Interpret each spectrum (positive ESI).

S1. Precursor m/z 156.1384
98.0969: 999 (C6H12N+ (loss of C3H6O)),
58.0660: 869 (C3H8N+ (loss of C6H10O)),
156.1383: 684 (precursor),
96.0813: 88 (C6H10N+ (loss of C3H8O)),
70.0658: 45 (C4H8N+ (loss of C5H10O))
Result: [M+H]+ of C9H17NO; best candidate, uncertain: Triacetonamine, CC1(C)CC(=O)CC(C)(C)N1. Estimated probability 0.66. It comes off at 351 s.
Structure candidates for C9H17NO [M+H]+, most likely first: Triacetonamine, CC1(C)CC(=O)CC(C)(C)N1 66% | not listed 34%

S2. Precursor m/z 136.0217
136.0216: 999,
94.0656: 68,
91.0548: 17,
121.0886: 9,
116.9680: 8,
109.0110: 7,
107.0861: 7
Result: Ion formula probably C7H6NS+. It comes off at 353 s.

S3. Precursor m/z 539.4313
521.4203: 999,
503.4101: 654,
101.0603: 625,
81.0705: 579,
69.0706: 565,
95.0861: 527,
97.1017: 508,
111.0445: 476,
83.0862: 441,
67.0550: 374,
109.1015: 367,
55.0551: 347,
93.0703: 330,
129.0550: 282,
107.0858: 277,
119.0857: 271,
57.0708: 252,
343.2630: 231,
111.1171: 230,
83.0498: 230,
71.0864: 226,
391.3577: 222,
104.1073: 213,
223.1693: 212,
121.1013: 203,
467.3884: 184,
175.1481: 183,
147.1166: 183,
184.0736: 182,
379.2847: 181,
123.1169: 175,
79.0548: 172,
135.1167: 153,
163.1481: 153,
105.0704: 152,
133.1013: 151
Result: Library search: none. Formula: undetermined. Fragments with one fitting formula: 133.1013 C10H13+, 129.0550 C6H9O3+, 123.1169 C9H15+, 121.1013 C9H13+, 119.0857 C9H11+, 111.1171 C8H15+, 111.0445 C6H7O2+, 109.1015 C8H13+, 107.0858 C8H11+, 105.0704 C8H9+, 104.1073 C5H14NO+, 101.0603 C5H9O2+, 97.1017 C7H13+, 95.0861 C7H11+, 93.0703 C7H9+, 83.0862 C6H11+, 83.0498 C5H7O+, 81.0705 C6H9+, 79.0548 C6H7+. It comes off at 354 s.

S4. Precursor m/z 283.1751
89.0602: 999 (C4H9O2+),
133.0860: 445 (C6H13O3+),
283.1744: 170 (precursor),
177.1120: 82 (C8H17O4+),
95.0860: 51 (C7H11+),
69.0705: 41 (C5H9+)
Result: Likely Hexaethylene glycol, OCCOCCOCCOCCOCCOCCO or a close isomer (C12H26O7, [M+H]+). Estimated probability 0.76. It comes off at 355 s.
Structure candidates for C12H26O7 [M+H]+, most likely first: Hexaethylene glycol, OCCOCCOCCOCCOCCOCCO 45% | not listed 55%

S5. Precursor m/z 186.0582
186.0581: 999 (precursor),
106.0655: 128 (C7H8N+ (loss of CH4O2S)),
130.1590: 51,
168.0474: 40,
93.0577: 37 (C6H7N+•),
84.9603: 30,
88.0221: 18 (C3H6NS+ (loss of C5H6O2)),
74.0970: 10,
92.0204: 9,
57.0706: 8 (C4H9+)
Result: Ion formula probably C8H12NO2S+. Estimated probability 0.62. It comes off at 356 s.

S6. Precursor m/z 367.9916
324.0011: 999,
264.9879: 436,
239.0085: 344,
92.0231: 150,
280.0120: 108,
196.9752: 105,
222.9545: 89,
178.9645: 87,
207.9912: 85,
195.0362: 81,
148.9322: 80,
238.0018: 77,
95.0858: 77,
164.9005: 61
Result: Probably not a sample metabolite as such: iron adduct ion, FeC9H14NO11+. Estimated probability 0.81. It comes off at 358 s.

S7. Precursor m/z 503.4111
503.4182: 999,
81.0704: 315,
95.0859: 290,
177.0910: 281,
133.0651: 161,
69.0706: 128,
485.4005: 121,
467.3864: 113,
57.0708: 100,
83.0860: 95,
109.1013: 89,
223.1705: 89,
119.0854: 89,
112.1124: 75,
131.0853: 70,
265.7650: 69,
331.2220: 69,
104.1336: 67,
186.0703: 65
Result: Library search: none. Formula: undetermined. Fragments with one fitting formula: 112.1124 C7H14N+, 109.1013 C8H13+, 95.0859 C7H11+, 83.0860 C6H11+, 81.0704 C6H9+, 69.0706 C5H9+. It comes off at 358 s.

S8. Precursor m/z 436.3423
149.0234: 999 (C8H5O3+),
71.0862: 180 (C5H11+),
92.0221: 173,
73.0291: 169 (C3H5O2+),
89.0603: 142,
167.0339: 137 (C8H7O4+),
57.0708: 123 (C4H9+),
391.3409: 62,
133.0860: 59,
95.0865: 43 (C7H11+),
195.1231: 43,
69.0704: 42 (C5H9+)
Result: Ion C26H46NO4+, likely [M+NH4]+ of C26H42O4; structure open. Estimated probability 0.85. It comes off at 359 s.
Structure candidates for C26H42O4 [M+NH4]+, most likely first: Dinonyl phthalate, CCCCCCCCCOC(=O)c1ccccc1C(=O)OCCCCCCCCC 11% | Octyl decyl phthalate, CCCCCCCCCCOC(=O)c1ccccc1C(=O)OCCCCCCCC 5% | 1-O-heptyl 2-O-undecyl benzene-1,2-dicarboxylate, CCCCCCCCCCCOC(=O)c1ccccc1C(=O)OCCCCCCC 4% | bis(2-ethylheptyl) benzene-1,2-dicarboxylate, CCCCCC(CC)COC(=O)c1ccccc1C(=O)OCC(CC)CCCCC 3% | not listed 77%

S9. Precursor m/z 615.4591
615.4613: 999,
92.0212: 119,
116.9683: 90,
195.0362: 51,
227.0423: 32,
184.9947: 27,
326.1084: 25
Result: Ion formula probably C36H64NaO6+. This scan alone may not settle the call. It comes off at 359 s.

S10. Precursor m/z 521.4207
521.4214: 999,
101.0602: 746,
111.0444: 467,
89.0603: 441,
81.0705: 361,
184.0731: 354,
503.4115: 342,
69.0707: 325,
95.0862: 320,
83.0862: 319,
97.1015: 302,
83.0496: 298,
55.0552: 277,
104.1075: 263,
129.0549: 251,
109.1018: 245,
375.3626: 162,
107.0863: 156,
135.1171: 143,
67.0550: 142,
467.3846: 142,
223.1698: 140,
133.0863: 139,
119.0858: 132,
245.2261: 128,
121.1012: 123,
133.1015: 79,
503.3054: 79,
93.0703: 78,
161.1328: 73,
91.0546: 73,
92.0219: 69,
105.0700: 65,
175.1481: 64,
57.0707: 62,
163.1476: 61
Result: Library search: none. Formula: undetermined. Neutral losses: H2O to 503.4115. Fragments with one fitting formula: 161.1328 C12H17+, 135.1171 C10H15+, 133.1015 C10H13+, 133.0863 C6H13O3+, 129.0549 C6H9O3+, 121.1012 C9H13+, 119.0858 C9H11+, 111.0444 C6H7O2+, 109.1018 C8H13+, 107.0863 C8H11+, 105.0700 C8H9+, 104.1075 C5H14NO+, 101.0602 C5H9O2+, 97.1015 C7H13+, 95.0862 C7H11+, 93.0703 C7H9+, 91.0546 C7H7+, 89.0603 C4H9O2+, 83.0862 C6H11+, 83.0496 C5H7O+, 81.0705 C6H9+. It comes off at 362 s.

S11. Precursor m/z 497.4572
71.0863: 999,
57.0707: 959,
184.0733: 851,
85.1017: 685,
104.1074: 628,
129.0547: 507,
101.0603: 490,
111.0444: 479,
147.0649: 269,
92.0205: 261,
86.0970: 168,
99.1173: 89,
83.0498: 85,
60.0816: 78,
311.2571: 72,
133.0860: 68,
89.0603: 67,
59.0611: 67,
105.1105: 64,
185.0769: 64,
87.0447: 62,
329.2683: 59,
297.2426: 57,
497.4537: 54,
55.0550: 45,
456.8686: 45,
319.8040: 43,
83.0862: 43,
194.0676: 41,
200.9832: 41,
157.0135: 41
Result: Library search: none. Formula: undetermined. Fragments with one fitting formula: 133.0860 C6H13O3+, 129.0547 C6H9O3+, 111.0444 C6H7O2+, 104.1074 C5H14NO+, 101.0603 C5H9O2+, 99.1173 C7H15+, 89.0603 C4H9O2+, 87.0447 C4H7O2+, 86.0970 C5H12N+, 85.1017 C6H13+, 83.0498 C5H7O+. It comes off at 362 s.

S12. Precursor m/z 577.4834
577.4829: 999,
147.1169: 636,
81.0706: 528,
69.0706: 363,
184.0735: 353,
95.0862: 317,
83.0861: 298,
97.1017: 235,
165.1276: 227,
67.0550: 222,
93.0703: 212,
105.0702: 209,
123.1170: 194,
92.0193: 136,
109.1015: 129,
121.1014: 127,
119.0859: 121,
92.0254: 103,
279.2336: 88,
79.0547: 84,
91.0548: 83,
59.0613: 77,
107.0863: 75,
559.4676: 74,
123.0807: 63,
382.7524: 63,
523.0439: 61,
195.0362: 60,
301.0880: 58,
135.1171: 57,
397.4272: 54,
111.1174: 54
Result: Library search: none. Formula: undetermined. Fragments with one fitting formula: 165.1276 C11H17O+, 135.1171 C10H15+, 123.1170 C9H15+, 123.0807 C8H11O+, 121.1014 C9H13+, 119.0859 C9H11+, 111.1174 C8H15+, 109.1015 C8H13+, 107.0863 C8H11+, 105.0702 C8H9+, 97.1017 C7H13+, 95.0862 C7H11+, 93.0703 C7H9+, 91.0548 C7H7+, 83.0861 C6H11+, 81.0706 C6H9+, 79.0547 C6H7+, 69.0706 C5H9+. It comes off at 363 s.

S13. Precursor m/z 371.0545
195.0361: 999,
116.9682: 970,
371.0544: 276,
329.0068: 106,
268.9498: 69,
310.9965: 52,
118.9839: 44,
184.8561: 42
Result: Reads as metal adduct ion. Estimated probability 0.78. It comes off at 366 s.

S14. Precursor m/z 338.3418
338.3415: 999 (precursor),
83.0860: 346 (C6H11+),
69.0706: 275 (C5H9+),
95.0859: 233 (C7H11+),
321.3142: 196,
97.1016: 189 (C7H13+),
57.0706: 179 (C4H9+),
81.0706: 165 (C6H9+),
92.0226: 148,
71.0862: 143 (C5H11+),
121.1013: 140 (C9H13+),
303.3046: 127,
114.0917: 127 (C6H12NO+),
135.1167: 122 (C10H15+),
60.0816: 120 (C3H10N+),
100.0761: 109 (C5H10NO+),
55.0551: 69 (C4H7+),
123.0243: 68,
111.1173: 60 (C8H15+),
107.0863: 57 (C8H11+),
109.1013: 55 (C8H13+),
111.0808: 52 (C7H11O+),
123.1170: 51 (C9H15+),
149.1333: 51 (C11H17+),
67.0550: 45 (C5H7+),
125.0960: 44 (C8H13O+),
83.0499: 43 (C5H7O+),
93.0702: 40 (C7H9+),
310.1352: 36,
97.0654: 35 (C6H9O+),
85.1018: 35 (C6H13+),
175.2033: 32,
332.2865: 30,
253.0111: 29,
131.9610: 29,
85.8879: 28
Result: A weak lead: FA 22:1 amide, C22H43NO, [M+H]+. Estimated probability 0.56. It comes off at 366 s.

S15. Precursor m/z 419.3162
71.0862: 999 (C5H11+),
149.0234: 966 (C8H5O3+),
85.1018: 438 (C6H13+),
57.0706: 292 (C4H9+),
92.0237: 225,
195.0358: 69,
218.8222: 54
Result: Ion C26H43O4+, likely [M+H]+ of C26H42O4; structure open. Class: Benzene and substituted derivatives. Estimated probability 0.96. It comes off at 367 s.
Structure candidates for C26H42O4 [M+H]+, most likely first: Diisononyl phthalate, CC(C)CCCCCCOC(=O)c1ccccc1C(=O)OCCCCCCC(C)C 30% | Bis(3,5,5-trimethylhexyl) phthalate, CC(CCOC(=O)c1ccccc1C(=O)OCCC(C)CC(C)(C)C)CC(C)(C)C 5% | bis(2,4-dimethylheptyl) benzene-1,2-dicarboxylate, CCCC(C)CC(C)COC(=O)c1ccccc1C(=O)OCC(C)CC(C)CCC 3% | not listed 62%

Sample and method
MS platform: Q-Exactive MS
Study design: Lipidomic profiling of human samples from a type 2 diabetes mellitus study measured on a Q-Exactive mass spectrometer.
Run type: pooled QC
Title: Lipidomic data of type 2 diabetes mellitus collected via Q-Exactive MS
Tags: metabolomics
MassIVE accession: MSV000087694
